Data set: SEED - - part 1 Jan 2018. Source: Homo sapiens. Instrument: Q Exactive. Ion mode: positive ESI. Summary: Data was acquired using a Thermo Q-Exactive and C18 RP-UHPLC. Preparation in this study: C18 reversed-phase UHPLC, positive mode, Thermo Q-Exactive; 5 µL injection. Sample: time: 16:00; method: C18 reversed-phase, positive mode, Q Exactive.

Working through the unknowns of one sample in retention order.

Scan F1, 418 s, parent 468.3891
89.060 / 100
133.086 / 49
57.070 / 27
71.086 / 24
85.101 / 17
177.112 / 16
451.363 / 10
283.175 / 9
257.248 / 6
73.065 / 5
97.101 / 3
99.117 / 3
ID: Peaks explained: 451.363 C24H51O7+, 85.101 C6H13+, 71.086 C5H11+, 57.070 C4H9+. Tentatively Hexaethylene glycol monododecyl ether, CCCCCCCCCCCCOCCOCCOCCOCCOCCOCCO or a related isomer (C24H50O7, [M+NH4]+). Class: Organooxygen compounds.
Chance of each structure for C24H50O7 [M+NH4]+: Hexaethylene glycol monododecyl ether, CCCCCCCCCCCCOCCOCCOCCOCCOCCOCCO (57%) | none of these (43%)

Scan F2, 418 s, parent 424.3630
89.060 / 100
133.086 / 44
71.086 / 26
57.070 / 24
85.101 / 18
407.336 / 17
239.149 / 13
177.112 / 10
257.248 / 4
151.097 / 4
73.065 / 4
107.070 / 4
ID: Assigned ions: 71.086 C5H11+, 57.070 C4H9+. Tentatively Laureth-5, CCCCCCCCCCCCOCCOCCOCCOCCOCCO or a related isomer (C22H46O6, [M+NH4]+). Class: Organooxygen compounds.
Chance of each structure for C22H46O6 [M+NH4]+: Laureth-5, CCCCCCCCCCCCOCCOCCOCCOCCOCCO (69%) | CCCCCC(C)CCCCCOCCOCCOCCOCCOCCO (7%) | CCCCCCCCC(C)CCOCCOCCOCCOCCOCCO (6%) | CCCCCCC(C)CCCCOCCOCCOCCOCCOCCO (3%) | none of these (15%)

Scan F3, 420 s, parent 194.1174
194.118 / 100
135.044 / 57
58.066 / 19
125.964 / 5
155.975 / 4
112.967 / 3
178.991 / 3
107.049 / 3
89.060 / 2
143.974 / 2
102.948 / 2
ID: Composition C11H16NO2+; not identified further. This scan alone may not settle the call.

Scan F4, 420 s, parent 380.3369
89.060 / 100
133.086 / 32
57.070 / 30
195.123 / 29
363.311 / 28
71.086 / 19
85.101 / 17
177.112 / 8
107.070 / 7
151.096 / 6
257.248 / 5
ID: Fragment formulas: 195.123 C8H19O5+, 57.070 C4H9+. Likely 3,6,9,12-Tetraoxatetracosan-1-ol, CCCCCCCCCCCCOCCOCCOCCOCCO or a close isomer (C20H42O5, [M+NH4]+). Class: Organooxygen compounds.
Chance of each structure for C20H42O5 [M+NH4]+: 3,6,9,12-Tetraoxatetracosan-1-ol, CCCCCCCCCCCCOCCOCCOCCOCCO (80%) | 2-[2-[2-[2-(5-methylundecoxy)ethoxy]ethoxy]ethoxy]ethanol, CCCCCCC(C)CCCCOCCOCCOCCOCCO (5%) | none of these (15%)

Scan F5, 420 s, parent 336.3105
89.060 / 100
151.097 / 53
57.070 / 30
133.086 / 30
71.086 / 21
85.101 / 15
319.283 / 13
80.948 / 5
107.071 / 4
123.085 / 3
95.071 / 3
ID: Fragment formulas: 151.097 C6H15O4+, 85.101 C6H13+, 71.086 C5H11+, 57.070 C4H9+. Likely Triethylene Glycol Monododecyl Ether, CCCCCCCCCCCCOCCOCCOCCO or a close isomer (C18H38O4, [M+NH4]+). Class: Organooxygen compounds.
Chance of each structure for C18H38O4 [M+NH4]+: Triethylene Glycol Monododecyl Ether, CCCCCCCCCCCCOCCOCCOCCO (79%) | 2-[2-[2-(10-methylundecoxy)ethoxy]ethoxy]ethanol, CC(C)CCCCCCCCCOCCOCCOCCO (3%) | none of these (18%)

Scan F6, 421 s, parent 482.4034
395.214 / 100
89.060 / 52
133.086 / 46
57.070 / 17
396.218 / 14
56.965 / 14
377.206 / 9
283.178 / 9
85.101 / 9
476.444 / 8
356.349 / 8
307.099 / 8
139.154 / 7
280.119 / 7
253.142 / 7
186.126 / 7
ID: Best ion formula, uncertain: C25H56NO7+. This scan alone may not settle the call. Some main peaks are unassigned, so the spectrum may be mixed.

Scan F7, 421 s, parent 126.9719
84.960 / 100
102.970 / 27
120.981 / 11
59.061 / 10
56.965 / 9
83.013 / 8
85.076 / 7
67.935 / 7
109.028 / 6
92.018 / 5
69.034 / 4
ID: Likely inorganic or metal-containing ion.

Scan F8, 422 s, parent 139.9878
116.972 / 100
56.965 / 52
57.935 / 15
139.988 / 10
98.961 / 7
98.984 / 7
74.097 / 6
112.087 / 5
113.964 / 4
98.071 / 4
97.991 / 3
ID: Likely inorganic or metal-containing ion.

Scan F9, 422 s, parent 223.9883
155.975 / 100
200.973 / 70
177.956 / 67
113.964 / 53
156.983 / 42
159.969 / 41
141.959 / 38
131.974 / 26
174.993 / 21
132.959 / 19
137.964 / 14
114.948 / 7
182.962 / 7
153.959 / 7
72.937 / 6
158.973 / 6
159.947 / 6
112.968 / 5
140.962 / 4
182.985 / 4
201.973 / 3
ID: Likely inorganic or metal-containing ion.

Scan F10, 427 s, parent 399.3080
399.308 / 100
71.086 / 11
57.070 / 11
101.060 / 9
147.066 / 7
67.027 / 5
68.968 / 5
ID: Best ion formula, uncertain: C21H44NaO5+. This ion alone may not settle the call.

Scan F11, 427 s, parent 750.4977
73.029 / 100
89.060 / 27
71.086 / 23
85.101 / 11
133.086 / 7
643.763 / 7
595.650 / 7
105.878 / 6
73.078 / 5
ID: C38H72NO13+; most likely C38H68O13 as [M+NH4]+. No structure assigned. Class: Phenol ethers.
Chance of each structure for C38H68O13 [M+NH4]+: CCCCCCCCCc1ccc(OCCOCCOCCOCCOCCOCCOCCOCCOCCOCCOCCC(=O)O)cc1 (13%) | CCCCCCCCCc1ccc(OCCOCCOCCOCCOCCOCCOCCOCCOCCOCCOCC(=O)OC)cc1 (10%) | CCCCCCCCCc1ccc(OCCOCCOCCOCCOCCOCCOCCOCCOCCOCCOCCOC=O)cc1 (in silico) (10%) | none of these (67%)

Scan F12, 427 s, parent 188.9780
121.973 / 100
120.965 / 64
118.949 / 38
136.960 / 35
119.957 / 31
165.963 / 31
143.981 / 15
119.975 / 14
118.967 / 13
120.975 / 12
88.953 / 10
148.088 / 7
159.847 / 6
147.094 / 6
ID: Likely inorganic or metal-containing ion.

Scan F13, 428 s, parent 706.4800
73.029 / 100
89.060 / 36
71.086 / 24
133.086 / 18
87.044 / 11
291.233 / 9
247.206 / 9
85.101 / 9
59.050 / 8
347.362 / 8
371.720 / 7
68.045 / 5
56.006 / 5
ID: Small ions: 89.060 C4H9O2+, 73.029 C3H5O2+, 71.086 C5H11+. Often a marker: 89.060 (polyethylene glycol unit); isomers are possible.

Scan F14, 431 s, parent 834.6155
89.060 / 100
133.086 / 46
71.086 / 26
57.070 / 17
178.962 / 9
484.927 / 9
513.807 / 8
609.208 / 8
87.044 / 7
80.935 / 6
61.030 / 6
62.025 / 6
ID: Assigned ions: 133.086 C6H13O3+, 89.060 C4H9O2+, 87.044 C4H7O2+, 71.086 C5H11+, 57.070 C4H9+. Tentatively CCCCCCCCCCCCCOCCOCCOCCOCCOCCOCCOCCOCCOCCOCCOCCOCCOCCOCCO or a related isomer (C41H84O15, [M+NH4]+). Class: Organooxygen compounds.
Chance of each structure for C41H84O15 [M+NH4]+: CCCCCCCCCCCCCOCCOCCOCCOCCOCCOCCOCCOCCOCCOCCOCCOCCOCCOCCO (55%) | CC(C)CCCCCCCCCCOCCOCCOCCOCCOCCOCCOCCOCCOCCOCCOCCOCCOCCOCCO (4%) | none of these (41%)

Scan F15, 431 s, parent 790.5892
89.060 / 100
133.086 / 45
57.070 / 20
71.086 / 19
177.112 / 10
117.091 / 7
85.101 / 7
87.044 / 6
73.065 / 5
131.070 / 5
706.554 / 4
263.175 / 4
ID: Assigned ions: 133.086 C6H13O3+, 89.060 C4H9O2+. C39H84NO14+; most likely C39H80O14 as [M+NH4]+. No structure assigned. Class: Organooxygen compounds.
Chance of each structure for C39H80O14 [M+NH4]+: CCCCCCCCCCCCCOCCOCCOCCOCCOCCOCCOCCOCCOCCOCCOCCOCCOCCO (26%) | CC(C)CCCCCCCCCCOCCOCCOCCOCCOCCOCCOCCOCCOCCOCCOCCOCCOCCO (5%) | none of these (69%)
